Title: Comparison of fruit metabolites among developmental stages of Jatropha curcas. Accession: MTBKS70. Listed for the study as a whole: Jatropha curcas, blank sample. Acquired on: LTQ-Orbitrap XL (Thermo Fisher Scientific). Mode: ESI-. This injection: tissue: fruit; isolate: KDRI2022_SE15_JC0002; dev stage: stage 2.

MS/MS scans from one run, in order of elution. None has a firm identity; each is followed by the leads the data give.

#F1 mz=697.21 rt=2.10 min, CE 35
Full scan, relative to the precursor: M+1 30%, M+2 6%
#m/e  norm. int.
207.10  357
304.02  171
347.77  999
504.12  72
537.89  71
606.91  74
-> Ion formula probably C32H37N6O8S2-. Another ion of the same compound would help confirm this.

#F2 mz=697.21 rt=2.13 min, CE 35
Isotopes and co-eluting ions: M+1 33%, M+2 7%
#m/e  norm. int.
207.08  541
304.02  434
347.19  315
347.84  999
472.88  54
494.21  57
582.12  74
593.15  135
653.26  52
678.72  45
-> Ion formula probably C32H37N6O8S2-. Another ion of the same compound would help confirm this. Estimated probability 0.75.

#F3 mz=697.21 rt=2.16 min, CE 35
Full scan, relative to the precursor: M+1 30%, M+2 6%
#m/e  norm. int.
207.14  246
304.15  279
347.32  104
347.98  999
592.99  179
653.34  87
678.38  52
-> Tentatively Ampicillin, CC1(C)SC2C(NC(=O)C(N)c3ccccc3)C(=O)N2C1C(=O)O or a related isomer (C16H19N3O4S, [2M-H]-). Another ion of the same compound would help confirm this. Estimated probability 0.62.

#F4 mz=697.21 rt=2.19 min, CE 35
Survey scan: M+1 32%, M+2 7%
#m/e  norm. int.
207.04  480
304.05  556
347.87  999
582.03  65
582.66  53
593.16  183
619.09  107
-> Ion formula probably C32H37N6O8S2-. Another ion of the same compound would help confirm this. Estimated probability 0.73.

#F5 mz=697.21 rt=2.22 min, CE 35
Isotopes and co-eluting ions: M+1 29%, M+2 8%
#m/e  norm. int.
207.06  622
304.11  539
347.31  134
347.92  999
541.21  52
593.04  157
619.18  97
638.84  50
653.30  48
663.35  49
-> Likely Ampicillin, CC1(C)SC2C(NC(=O)C(N)c3ccccc3)C(=O)N2C1C(=O)O or a close isomer (C16H19N3O4S, [2M-H]-). Another ion of the same compound would help confirm this. Estimated probability 0.72.

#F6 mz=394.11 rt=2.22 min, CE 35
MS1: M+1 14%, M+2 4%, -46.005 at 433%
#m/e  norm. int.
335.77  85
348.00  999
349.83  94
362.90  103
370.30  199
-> Ion formula probably C17H20N3O6S-. Another ion of the same compound would help confirm this.

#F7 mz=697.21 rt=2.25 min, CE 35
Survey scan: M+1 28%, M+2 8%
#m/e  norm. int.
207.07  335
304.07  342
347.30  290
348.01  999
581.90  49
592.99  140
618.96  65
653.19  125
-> Tentatively Ampicillin, CC1(C)SC2C(NC(=O)C(N)c3ccccc3)C(=O)N2C1C(=O)O or a related isomer (C16H19N3O4S, [2M-H]-). Another ion of the same compound would help confirm this. Estimated probability 0.67.

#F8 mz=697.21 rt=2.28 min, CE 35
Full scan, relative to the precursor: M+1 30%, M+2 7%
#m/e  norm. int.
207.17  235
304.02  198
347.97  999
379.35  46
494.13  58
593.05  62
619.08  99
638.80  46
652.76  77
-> Tentatively Ampicillin, CC1(C)SC2C(NC(=O)C(N)c3ccccc3)C(=O)N2C1C(=O)O or a related isomer (C16H19N3O4S, [2M-H]-). Another ion of the same compound would help confirm this. Estimated probability 0.65.

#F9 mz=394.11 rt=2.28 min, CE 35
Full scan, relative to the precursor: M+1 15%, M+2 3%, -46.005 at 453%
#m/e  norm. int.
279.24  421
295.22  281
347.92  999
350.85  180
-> Ion formula probably C17H20N3O6S-. Another ion of the same compound would help confirm this.

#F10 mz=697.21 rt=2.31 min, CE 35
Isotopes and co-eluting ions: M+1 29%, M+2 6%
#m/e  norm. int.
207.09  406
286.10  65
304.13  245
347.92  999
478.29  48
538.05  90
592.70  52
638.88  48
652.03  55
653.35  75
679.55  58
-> Tentatively Ampicillin, CC1(C)SC2C(NC(=O)C(N)c3ccccc3)C(=O)N2C1C(=O)O or a related isomer (C16H19N3O4S, [2M-H]-). Another ion of the same compound would help confirm this. Estimated probability 0.62.

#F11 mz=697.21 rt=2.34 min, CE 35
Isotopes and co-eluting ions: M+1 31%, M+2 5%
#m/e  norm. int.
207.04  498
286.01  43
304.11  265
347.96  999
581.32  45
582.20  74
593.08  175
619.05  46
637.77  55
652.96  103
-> Tentatively Ampicillin, CC1(C)SC2C(NC(=O)C(N)c3ccccc3)C(=O)N2C1C(=O)O or a related isomer (C16H19N3O4S, [2M-H]-). Another ion of the same compound would help confirm this. Estimated probability 0.67.

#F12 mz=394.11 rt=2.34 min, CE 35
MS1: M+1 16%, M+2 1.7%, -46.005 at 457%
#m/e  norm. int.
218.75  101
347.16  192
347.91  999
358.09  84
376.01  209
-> Ion formula probably C17H20N3O6S-. Another ion of the same compound would help confirm this.

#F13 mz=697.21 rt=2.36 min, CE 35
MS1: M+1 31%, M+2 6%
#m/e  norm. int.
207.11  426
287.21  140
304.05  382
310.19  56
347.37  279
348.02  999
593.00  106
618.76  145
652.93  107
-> Tentatively Ampicillin, CC1(C)SC2C(NC(=O)C(N)c3ccccc3)C(=O)N2C1C(=O)O or a related isomer (C16H19N3O4S, [2M-H]-). Another ion of the same compound would help confirm this. Estimated probability 0.68.

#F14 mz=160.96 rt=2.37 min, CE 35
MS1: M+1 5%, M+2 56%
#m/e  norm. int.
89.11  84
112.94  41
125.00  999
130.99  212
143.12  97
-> Ion formula probably C6H3Cl2O-. May be an in-source fragment.

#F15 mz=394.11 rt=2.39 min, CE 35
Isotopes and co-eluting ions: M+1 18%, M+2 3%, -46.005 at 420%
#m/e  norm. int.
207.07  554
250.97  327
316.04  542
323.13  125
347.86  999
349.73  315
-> Ion formula probably C17H20N3O6S-. Another ion of the same compound would help confirm this.
